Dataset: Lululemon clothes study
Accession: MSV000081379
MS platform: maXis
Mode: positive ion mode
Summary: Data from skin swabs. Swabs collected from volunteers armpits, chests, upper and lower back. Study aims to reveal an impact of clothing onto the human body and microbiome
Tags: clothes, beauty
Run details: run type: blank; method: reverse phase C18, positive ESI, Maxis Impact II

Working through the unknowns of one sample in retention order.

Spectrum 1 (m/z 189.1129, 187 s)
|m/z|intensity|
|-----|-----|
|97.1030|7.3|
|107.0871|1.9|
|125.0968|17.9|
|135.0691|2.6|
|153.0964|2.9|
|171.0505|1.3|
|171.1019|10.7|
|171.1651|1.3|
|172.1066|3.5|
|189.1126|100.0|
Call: Losses from the precursor: H2O to 171.1019, CH2O2 + H2O to 125.0968. Assigned ions: 171.1019 C9H15O3+, 125.0968 C8H13O+, 97.1030 C7H13+. Tentatively Azelaic acid, O=C(O)CCCCCCCC(=O)O (C9H16O4, [M+H]+). Class: Fatty Acyls.
Candidates for C9H16O4 [M+H]+, with the chance of each: Azelaic acid, O=C(O)CCCCCCCC(=O)O 0.69 | none of these 0.31

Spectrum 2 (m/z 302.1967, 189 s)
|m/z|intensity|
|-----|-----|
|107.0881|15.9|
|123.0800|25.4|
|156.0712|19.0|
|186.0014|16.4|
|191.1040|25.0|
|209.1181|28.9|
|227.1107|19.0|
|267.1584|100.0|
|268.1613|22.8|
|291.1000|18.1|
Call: Losses from the precursor: H2O + NH3 to 267.1584. Ion formula probably C15H28NO5+.

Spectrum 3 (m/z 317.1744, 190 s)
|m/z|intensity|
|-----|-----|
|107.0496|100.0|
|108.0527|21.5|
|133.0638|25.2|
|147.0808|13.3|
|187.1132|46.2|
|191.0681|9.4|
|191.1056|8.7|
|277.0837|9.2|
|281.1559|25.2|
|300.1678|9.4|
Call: Losses from the precursor: 2 H2O to 281.1559. Peaks explained: 281.1559 C19H21O2+, 187.1132 C13H15O+, 133.0638 C9H9O+, 107.0496 C7H7O+. Ion C19H25O4+, likely [M+H]+ of C19H24O4; structure open.

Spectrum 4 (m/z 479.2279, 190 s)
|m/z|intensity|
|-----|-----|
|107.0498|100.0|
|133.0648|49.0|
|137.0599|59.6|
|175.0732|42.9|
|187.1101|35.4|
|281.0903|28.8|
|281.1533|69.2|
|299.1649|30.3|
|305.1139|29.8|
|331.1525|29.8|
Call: Losses from the precursor: C6H12O6 to 299.1649. Ion formula probably C25H35O9+.
Candidates for C25H34O9 [M+H]+, with the chance of each: OCC1OC(OC(CCc2ccc(O)cc2)CC(O)CCc2ccc(O)cc2)C(O)C(O)C1O 0.37 | OCC1OC(OC(CCCCc2ccc(O)c(O)c2)CCc2ccc(O)cc2)C(O)C(O)C1O 0.04 | none of these 0.59

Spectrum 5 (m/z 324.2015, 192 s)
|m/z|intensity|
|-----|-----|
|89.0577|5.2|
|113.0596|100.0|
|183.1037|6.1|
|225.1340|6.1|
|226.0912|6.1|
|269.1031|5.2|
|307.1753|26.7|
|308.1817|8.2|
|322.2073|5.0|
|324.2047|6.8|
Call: Losses from the precursor: NH3 to 307.1753. Candidate ion formulas, none certain: C14H30NO7+ (score 0.44, explains 53%). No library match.

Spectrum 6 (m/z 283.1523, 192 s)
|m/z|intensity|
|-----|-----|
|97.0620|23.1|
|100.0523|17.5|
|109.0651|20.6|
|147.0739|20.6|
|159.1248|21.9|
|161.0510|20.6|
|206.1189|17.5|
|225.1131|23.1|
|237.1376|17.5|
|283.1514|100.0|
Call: Ion formula probably C15H23O5+. This scan alone may not settle the call. Some main peaks are unassigned, so the spectrum may be mixed.

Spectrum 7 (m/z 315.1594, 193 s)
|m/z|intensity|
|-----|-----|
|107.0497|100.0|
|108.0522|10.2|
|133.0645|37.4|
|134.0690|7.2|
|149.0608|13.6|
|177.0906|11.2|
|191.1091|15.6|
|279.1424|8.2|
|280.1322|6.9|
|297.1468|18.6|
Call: Losses from the precursor: H2O to 297.1468. [M+H]+ of C19H22O4; a weak lead is Platyphyllonol, O=C(CCc1ccc(O)cc1)CC(O)CCc1ccc(O)cc1 or something close to it. Class: Diarylheptanoids.
Candidates for C19H22O4 [M+H]+, with the chance of each: Platyphyllonol, O=C(CCc1ccc(O)cc1)CC(O)CCc1ccc(O)cc1 0.34 | none of these 0.66

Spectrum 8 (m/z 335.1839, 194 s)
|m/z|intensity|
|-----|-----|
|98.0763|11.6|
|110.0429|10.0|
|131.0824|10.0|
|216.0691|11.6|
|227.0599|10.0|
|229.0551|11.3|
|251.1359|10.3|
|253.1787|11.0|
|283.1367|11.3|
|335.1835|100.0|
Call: Ion formula probably C19H27O5+. Another ion of the same compound would help confirm this.

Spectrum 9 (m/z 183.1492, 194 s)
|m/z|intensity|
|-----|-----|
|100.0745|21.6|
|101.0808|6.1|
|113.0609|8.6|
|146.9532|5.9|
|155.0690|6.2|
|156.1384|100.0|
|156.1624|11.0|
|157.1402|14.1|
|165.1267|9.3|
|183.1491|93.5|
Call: Losses from the precursor: HCN to 156.1384. Fragments: 156.1384 C9H18NO+, 100.0745 C5H10NO+. Ion C10H19N2O+, likely [M+H]+ of C10H18N2O; structure open.

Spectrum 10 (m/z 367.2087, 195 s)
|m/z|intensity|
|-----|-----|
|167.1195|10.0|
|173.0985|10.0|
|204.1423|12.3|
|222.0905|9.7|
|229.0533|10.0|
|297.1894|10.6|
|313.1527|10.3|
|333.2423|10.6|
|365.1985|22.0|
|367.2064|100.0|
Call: Ion formula probably C18H32NaO6+. Another ion of the same compound would help confirm this.

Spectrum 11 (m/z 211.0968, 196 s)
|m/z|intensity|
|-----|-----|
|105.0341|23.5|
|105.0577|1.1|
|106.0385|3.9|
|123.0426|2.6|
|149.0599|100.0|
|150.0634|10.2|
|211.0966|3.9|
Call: Peaks explained: 149.0599 C9H9O2+, 105.0341 C7H5O+. [M+H]+ of C11H14O4, probably 2-(2-Hydroxyethoxy)ethyl benzoate, O=C(OCCOCCO)c1ccccc1. Class: Benzene and substituted derivatives.
Candidates for C11H14O4 [M+H]+, with the chance of each: 2-(2-Hydroxyethoxy)ethyl benzoate, O=C(OCCOCCO)c1ccccc1 0.76 | none of these 0.24

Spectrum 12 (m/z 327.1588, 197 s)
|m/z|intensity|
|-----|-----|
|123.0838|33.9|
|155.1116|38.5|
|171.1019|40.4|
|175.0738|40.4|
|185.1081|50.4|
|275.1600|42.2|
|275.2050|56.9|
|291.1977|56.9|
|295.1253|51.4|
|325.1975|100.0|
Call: Ion formula probably C20H23O4+. This scan alone may not settle the call. Some main peaks are unassigned, so the spectrum may be mixed.

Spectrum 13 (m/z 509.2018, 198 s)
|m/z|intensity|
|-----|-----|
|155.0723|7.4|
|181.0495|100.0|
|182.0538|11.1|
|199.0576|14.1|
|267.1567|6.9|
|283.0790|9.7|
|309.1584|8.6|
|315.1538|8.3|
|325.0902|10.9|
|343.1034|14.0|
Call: Fragments: 343.1034 C15H19O9+, 325.0902 C15H17O8+, 283.0790 C13H15O7+, 267.1567 C15H23O4+, 181.0495 C9H9O4+. Ion formula probably C25H33O11+.

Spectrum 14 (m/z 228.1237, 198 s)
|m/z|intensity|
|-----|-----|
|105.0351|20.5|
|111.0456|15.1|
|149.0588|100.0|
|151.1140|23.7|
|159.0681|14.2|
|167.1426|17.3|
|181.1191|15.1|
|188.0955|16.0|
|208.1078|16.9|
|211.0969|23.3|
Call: Losses from the precursor: NH3 to 211.0969. Ion formula probably C11H18NO4+.

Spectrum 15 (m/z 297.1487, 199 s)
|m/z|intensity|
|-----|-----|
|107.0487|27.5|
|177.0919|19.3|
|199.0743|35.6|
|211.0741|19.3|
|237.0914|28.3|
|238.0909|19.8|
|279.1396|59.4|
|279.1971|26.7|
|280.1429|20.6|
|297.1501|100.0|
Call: Losses from the precursor: H2O to 279.1396. Ion formula probably C19H21O3+.

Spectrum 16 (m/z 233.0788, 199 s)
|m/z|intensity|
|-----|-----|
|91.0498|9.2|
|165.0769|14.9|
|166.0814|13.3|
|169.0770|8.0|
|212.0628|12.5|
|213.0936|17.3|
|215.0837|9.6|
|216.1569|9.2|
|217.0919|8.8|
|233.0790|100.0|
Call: Ion formula probably C11H14NaO4+. Another ion of the same compound would help confirm this.

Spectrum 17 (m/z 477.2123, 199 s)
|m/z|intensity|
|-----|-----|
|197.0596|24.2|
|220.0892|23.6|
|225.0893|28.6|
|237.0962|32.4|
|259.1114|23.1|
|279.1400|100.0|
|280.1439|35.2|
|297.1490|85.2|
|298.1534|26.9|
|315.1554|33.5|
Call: Losses from the precursor: C6H12O6 to 297.1490. Ion formula probably C25H33O9+.

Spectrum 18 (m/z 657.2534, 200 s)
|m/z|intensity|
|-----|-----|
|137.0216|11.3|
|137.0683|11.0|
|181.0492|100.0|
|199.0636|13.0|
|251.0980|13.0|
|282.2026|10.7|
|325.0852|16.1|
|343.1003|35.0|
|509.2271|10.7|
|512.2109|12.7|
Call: Ion C34H41O13+, likely [M+H]+ of C34H40O13; structure open. This scan alone may not settle the call.

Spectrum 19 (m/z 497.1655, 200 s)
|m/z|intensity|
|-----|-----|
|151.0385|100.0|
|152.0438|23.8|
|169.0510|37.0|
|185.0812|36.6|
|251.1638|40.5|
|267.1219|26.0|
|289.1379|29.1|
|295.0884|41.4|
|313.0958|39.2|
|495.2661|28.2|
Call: Main product ions: 251.1638 C15H23O3+, 151.0385 C8H7O3+. Ion formula probably C23H29O12+.

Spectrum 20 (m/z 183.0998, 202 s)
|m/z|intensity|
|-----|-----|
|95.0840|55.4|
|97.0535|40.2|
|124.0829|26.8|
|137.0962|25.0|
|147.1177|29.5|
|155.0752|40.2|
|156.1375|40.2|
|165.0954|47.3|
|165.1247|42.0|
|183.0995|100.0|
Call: Ion formula probably C10H15O3+. This scan alone may not settle the call. Some main peaks are unassigned, so the spectrum may be mixed.

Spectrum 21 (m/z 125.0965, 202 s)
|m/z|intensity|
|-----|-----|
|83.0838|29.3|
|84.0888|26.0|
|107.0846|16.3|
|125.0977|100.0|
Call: Assigned ions: 107.0846 C8H11+, 83.0838 C6H11+. Ion C8H13O+, likely [M+H]+ of C8H12O; structure open.
Candidates for C8H12O [M+H]+, with the chance of each: 4-ethenyl-2-methylcyclopentan-1-one, C=CC1CC(=O)C(C)C1 0.28 | 1-(3-methylidenecyclopentyl)ethanone, C=C1CCC(C(C)=O)C1 0.08 | Trans, trans-3,5-Octadien-2-one, CCC=CC=CC(C)=O 0.06 | none of these 0.58

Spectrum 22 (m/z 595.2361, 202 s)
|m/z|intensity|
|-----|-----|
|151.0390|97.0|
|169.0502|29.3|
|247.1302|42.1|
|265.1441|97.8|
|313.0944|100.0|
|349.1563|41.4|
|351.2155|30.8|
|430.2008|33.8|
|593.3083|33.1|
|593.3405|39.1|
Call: Ion formula probably C29H39O13+.
Candidates for C29H38O13 [M+H]+, with the chance of each: COc1cc(C(=O)OCC2OC(OC3CC4(C)COC(C)(C3)C4(O)C=CC(C)=CC(=O)O)C(O)C(O)C2O)ccc1O 0.19 | none of these 0.81

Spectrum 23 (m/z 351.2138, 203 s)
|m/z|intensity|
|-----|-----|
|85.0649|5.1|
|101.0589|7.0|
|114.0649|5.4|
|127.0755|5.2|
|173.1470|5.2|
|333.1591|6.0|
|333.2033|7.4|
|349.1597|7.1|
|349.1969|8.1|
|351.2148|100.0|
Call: Losses from the precursor: H2O to 333.2033. Ion formula probably C20H31O5+. This scan alone may not settle the call.

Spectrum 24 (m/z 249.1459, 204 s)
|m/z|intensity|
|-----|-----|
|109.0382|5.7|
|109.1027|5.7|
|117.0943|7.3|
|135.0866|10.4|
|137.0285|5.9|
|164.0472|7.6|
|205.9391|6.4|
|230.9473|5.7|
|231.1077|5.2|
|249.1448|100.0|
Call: Ion formula probably C13H22NaO3+. Another ion of the same compound would help confirm this.

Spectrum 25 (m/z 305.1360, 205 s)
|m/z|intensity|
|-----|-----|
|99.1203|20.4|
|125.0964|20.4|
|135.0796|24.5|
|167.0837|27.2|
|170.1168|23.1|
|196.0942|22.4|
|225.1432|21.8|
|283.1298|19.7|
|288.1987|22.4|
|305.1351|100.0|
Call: Ion formula probably C15H22NaO5+. Another ion of the same compound would help confirm this. Some main peaks are unassigned, so the spectrum may be mixed.

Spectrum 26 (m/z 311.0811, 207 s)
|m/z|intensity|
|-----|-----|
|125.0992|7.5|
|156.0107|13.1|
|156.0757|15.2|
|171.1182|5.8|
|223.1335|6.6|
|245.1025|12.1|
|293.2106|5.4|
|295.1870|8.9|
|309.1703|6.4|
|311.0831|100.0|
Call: Tentatively Sulfadimethoxine, COc1cc(NS(=O)(=O)c2ccc(N)cc2)nc(OC)n1 (C12H14N4O4S, [M+H]+).

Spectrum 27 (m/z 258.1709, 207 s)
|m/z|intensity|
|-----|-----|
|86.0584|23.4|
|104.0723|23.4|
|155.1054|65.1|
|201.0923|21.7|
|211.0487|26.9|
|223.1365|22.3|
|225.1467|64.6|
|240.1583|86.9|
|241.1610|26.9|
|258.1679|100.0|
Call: Ion formula probably C13H24NO4+. This scan alone may not settle the call.

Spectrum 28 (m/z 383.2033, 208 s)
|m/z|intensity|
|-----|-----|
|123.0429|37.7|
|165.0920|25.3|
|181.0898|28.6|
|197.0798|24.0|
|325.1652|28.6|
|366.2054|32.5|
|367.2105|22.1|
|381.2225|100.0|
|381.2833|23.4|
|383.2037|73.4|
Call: Formula: undetermined. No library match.

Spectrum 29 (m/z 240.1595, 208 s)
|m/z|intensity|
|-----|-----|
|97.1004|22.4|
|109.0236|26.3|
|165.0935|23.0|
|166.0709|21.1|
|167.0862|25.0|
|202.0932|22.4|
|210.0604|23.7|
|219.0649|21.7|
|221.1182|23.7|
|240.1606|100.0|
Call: Ion formula probably C13H22NO3+.

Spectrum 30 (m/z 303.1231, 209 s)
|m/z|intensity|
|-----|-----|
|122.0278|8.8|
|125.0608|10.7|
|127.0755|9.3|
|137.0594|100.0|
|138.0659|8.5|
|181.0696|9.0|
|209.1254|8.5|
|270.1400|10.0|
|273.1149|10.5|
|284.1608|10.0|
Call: Losses from the precursor: CH2O to 273.1149. Peaks explained: 273.1149 C16H17O4+, 137.0594 C8H9O2+, 125.0608 C7H9O2+. Ion formula probably C17H19O5+.
